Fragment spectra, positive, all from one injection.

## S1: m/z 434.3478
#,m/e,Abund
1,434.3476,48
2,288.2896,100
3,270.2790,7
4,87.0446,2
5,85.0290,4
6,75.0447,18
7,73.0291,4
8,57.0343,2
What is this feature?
Composition C23H48NO6+; not identified further. Retention 523 s.

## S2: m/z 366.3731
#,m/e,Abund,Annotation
1,366.3732,100,precursor
2,349.3471,46,C24H45O+ (NH3 lost)
3,331.3369,26,C24H43+ (H2O + NH3 lost)
4,149.1328,14,C11H17+
5,135.1169,24,C10H15+
6,129.9877,13,
7,128.1070,13,C7H14NO+
8,123.1168,13,C9H15+
9,121.1013,28,C9H13+
10,114.0915,17,C6H12NO+
11,111.1171,25,C8H15+
12,111.0809,13,C7H11O+
13,109.1015,21,C8H13+
14,100.0761,11,C5H10NO+
15,97.1016,44,C7H13+
16,95.0862,32,C7H11+
17,85.1018,17,C6H13+
18,83.0860,52,C6H11+
19,81.0705,27,C6H9+
20,71.0861,41,C5H11+
21,69.0706,48,C5H9+
22,57.0706,49,C4H9+
Which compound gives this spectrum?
Ion C24H48NO+, likely [M+H]+ of C24H47NO; structure open. Class: Fatty Acyls. Retention 864 s.

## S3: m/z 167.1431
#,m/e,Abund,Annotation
1,167.1431,86,precursor
2,149.1326,78,C11H17+ (H2O lost)
3,143.9969,10,
4,123.1171,9,C9H15+ (C2H4O lost)
5,121.1014,20,C9H13+ (C2H6O lost)
6,120.9810,12,
7,111.0808,19,C7H11O+ (C4H8 lost)
8,109.1015,15,C8H13+ (C3H6O lost)
9,107.0859,33,C8H11+ (C3H8O lost)
10,102.9706,23,
11,97.0652,20,C6H9O+ (C5H10 lost)
12,95.0860,20,C7H11+ (C4H8O lost)
13,93.0703,33,C7H9+ (C4H10O lost)
14,84.9602,100,
15,83.0861,47,C6H11+ (C5H8O lost)
16,81.0704,27,C6H9+ (C5H10O lost)
17,79.0548,8,C6H7+ (C5H12O lost)
18,71.0498,13,C4H7O+ (C7H12 lost)
19,69.0705,47,C5H9+ (C6H10O lost)
20,67.0549,15,C5H7+
21,57.0343,8,C3H5O+
22,55.0550,18,C4H7+
What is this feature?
Composition C11H19O+; not identified further. Retention 625 s.

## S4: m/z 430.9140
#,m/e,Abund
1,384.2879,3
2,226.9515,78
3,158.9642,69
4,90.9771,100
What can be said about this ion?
Reads as salt cluster ion (C6H6O12Na7+). Retention 941 s.

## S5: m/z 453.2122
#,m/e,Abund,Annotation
1,421.1397,79,
2,343.1539,100,
3,283.1335,67,
4,255.1376,71,
5,241.1231,67,C16H17O2+
6,187.1119,73,C13H15O+
7,173.0968,69,C12H13O+
8,163.0754,70,C10H11O2+
9,159.0807,69,C11H11O+
10,147.0805,68,C10H11O+
11,145.1013,73,C11H13+
12,135.0799,66,C9H11O+
13,133.1016,74,C10H13+
14,123.0808,80,C8H11O+
15,121.1011,73,C9H13+
16,119.0860,68,C9H11+
17,109.0654,69,C7H9O+
18,107.0857,84,C8H11+
19,95.0861,87,C7H11+
20,95.0498,92,C6H7O+
21,93.0705,67,C7H9+
22,83.0498,85,C5H7O+
What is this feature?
Composition C23H33O9+; not identified further. Retention 482 s.

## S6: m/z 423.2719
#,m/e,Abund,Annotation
1,423.2715,100,precursor
2,373.2730,2,
3,361.3092,2,
4,274.0347,2,
5,247.1495,2,
6,149.1322,2,C11H17+
7,137.0961,2,C9H13O+
8,135.1172,2,C10H15+
9,133.1016,2,C10H13+
10,123.1170,2,C9H15+
11,121.1013,2,C9H13+
12,119.0853,2,C9H11+
13,109.1015,2,C8H13+
14,107.0861,2,C8H11+
15,97.1018,2,C7H13+
16,95.0859,3,C7H11+
17,93.0702,2,C7H9+
18,83.0861,2,C6H11+
19,81.0704,4,C6H9+
20,69.0705,4,C5H9+
21,67.0548,2,C5H7+
22,57.0707,2,C4H9+
What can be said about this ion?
Tentative composition C22H40NaO6+. This ion alone may not settle the call. Retention 682 s.

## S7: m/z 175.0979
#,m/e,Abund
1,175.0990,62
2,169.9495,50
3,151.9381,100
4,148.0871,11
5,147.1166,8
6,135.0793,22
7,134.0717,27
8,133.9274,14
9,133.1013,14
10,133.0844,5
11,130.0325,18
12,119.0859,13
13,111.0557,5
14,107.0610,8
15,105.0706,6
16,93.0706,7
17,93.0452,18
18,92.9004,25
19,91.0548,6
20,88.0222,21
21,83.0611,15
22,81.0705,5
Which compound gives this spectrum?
Tentative composition C9H11N4+. This spectrum alone may not be enough to confirm it. Retention 722 s.

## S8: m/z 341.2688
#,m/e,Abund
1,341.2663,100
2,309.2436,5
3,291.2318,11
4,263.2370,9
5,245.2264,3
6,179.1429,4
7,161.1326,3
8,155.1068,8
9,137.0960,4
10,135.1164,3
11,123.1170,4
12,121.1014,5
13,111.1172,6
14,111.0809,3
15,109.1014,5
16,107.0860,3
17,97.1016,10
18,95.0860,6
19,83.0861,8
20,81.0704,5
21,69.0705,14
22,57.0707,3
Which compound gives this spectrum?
Neutral losses: CH4O to 309.2436. Small ions: 155.1068 C9H15O2+, 137.0960 C9H13O+, 123.1170 C9H15+, 121.1014 C9H13+, 111.1172 C8H15+, 111.0809 C7H11O+, 109.1014 C8H13+, 107.0860 C8H11+, 97.1016 C7H13+, 95.0860 C7H11+, 83.0861 C6H11+, 81.0704 C6H9+, 69.0705 C5H9+. Retention 656 s.

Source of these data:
Source given for the study: environmental samples
Method: laboratory 7
Material: algae extract 5% in marine DOM
Extract: PPL solid-phase extraction
Project: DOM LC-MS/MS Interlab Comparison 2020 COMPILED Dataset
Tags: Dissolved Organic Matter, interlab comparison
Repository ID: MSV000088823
